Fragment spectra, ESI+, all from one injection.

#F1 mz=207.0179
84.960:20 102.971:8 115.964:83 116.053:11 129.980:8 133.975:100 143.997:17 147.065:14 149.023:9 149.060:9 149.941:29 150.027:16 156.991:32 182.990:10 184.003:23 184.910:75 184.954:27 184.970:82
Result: Reads as inorganic or metal-containing ion. Observed at 12.9 min.

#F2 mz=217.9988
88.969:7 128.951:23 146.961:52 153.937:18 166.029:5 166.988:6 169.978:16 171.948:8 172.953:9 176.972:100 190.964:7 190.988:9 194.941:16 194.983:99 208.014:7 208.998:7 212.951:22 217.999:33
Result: Reads as inorganic or metal-containing ion. Observed at 13.0 min.

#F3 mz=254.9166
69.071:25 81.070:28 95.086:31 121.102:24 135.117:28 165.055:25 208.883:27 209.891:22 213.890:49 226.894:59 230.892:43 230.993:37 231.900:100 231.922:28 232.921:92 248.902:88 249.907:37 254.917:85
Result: No annotation. Observed at 13.0 min.

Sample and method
Source: Mus musculus
Instrument: Q Exactive Plus
Treatment: acetamiprid
Strain: Neuro-2a
Material: cells
Dataset: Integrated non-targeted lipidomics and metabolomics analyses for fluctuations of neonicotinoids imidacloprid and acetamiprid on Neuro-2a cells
